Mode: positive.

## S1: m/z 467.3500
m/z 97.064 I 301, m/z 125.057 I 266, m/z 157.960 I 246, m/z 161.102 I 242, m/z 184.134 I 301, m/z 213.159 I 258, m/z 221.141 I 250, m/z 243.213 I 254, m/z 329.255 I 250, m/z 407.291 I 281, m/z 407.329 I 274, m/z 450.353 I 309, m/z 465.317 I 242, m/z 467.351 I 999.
Ion formula C31H47O3+; adduct and structure open. This scan alone may not settle the call. Some main peaks are unassigned, so the spectrum may be mixed. RT 8.0 min.

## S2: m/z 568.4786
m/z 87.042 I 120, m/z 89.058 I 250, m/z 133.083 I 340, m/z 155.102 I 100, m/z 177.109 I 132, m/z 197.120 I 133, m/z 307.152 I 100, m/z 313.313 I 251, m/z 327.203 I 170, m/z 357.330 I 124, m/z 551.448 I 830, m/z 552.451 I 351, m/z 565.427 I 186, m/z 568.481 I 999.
Ion formula C30H66NO8+; adduct and structure open. This scan alone may not settle the call. RT 8.0 min.

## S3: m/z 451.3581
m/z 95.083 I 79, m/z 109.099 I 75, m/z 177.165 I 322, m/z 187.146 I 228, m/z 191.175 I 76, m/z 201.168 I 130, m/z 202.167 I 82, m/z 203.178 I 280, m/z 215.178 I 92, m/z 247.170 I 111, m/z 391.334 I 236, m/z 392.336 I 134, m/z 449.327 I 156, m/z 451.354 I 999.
Tentative composition C31H47O2+. RT 8.1 min.

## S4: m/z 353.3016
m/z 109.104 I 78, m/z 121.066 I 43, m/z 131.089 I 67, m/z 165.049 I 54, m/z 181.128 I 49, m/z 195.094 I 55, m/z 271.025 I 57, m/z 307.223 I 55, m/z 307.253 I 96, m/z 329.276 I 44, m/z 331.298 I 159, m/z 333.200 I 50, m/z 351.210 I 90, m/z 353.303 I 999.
Tentative composition C22H41O3+. This scan alone may not settle the call. RT 8.1 min.

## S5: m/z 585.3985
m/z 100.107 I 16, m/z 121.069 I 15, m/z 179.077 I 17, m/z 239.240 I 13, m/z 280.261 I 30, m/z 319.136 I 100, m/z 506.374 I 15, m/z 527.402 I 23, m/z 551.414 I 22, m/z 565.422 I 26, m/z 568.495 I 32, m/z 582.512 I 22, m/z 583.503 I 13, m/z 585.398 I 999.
Ion formula C30H58NaO9+; adduct and structure open. This scan alone may not settle the call. RT 8.1 min.

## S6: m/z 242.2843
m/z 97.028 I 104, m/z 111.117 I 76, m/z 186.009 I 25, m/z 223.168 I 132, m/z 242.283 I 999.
Tentative composition C16H36N+. RT 8.2 min.

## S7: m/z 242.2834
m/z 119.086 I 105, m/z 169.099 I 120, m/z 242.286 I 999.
Ion formula C16H36N+; adduct and structure open. This scan alone may not settle the call. RT 8.2 min.

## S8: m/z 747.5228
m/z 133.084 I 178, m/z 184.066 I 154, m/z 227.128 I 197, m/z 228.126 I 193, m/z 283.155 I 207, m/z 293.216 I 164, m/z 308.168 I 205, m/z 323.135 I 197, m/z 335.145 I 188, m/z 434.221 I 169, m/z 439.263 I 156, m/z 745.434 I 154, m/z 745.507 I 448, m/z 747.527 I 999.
Tentative composition C38H76NaO12+. This scan alone may not settle the call. RT 8.2 min.

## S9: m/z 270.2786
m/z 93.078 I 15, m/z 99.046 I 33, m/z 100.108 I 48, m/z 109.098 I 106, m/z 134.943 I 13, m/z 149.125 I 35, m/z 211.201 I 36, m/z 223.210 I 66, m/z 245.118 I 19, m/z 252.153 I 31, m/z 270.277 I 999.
Tentative composition C17H36NO+. RT 8.2 min.

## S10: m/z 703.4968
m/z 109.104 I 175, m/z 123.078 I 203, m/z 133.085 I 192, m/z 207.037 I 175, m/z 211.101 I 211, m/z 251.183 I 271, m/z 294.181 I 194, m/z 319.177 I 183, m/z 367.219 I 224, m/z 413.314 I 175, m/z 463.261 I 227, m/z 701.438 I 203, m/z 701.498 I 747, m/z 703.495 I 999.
Tentative composition C36H72NaO11+. This ion alone may not settle the call. RT 8.2 min.

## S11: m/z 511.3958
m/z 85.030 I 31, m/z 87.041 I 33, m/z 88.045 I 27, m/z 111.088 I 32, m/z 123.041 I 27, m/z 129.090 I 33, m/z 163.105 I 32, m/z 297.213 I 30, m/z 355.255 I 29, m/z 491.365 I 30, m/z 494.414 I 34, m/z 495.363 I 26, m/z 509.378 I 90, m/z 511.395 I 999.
Tentative composition C28H56NaO6+. RT 8.2 min.

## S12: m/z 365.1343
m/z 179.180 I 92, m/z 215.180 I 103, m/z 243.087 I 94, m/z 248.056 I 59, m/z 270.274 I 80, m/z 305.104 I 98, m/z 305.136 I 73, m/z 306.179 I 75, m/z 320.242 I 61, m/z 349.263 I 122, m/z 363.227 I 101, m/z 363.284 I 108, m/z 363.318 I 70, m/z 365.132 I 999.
Tentative composition C20H22NaO5+. This scan alone may not settle the call. RT 8.2 min.

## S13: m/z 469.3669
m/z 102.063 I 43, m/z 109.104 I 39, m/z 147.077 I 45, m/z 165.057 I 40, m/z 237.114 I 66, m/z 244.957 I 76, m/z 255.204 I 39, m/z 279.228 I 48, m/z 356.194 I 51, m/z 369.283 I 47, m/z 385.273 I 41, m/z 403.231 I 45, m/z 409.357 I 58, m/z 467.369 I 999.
Tentative composition C31H49O3+. This scan alone may not settle the call. Some main peaks are unassigned, so the spectrum may be mixed. RT 8.2 min.

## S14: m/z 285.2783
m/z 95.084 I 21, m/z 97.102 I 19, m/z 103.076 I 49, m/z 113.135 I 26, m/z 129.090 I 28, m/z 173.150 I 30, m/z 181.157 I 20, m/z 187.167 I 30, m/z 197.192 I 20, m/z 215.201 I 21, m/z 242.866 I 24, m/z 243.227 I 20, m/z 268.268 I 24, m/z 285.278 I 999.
Tentative composition C18H37O2+. RT 8.2 min.

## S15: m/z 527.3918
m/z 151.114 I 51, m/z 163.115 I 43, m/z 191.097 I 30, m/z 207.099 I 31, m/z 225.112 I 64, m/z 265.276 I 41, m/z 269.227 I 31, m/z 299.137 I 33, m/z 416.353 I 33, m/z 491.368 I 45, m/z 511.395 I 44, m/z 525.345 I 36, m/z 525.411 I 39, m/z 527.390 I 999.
Formula: undetermined. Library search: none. RT 8.3 min.

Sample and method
Source: Homo sapiens
Instrument: maXis
Preparation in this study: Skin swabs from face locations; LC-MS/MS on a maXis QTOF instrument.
This injection: treatment: no cleanser (washout, water only); material: facial skin swab; time: end of washout, week 4
Dataset: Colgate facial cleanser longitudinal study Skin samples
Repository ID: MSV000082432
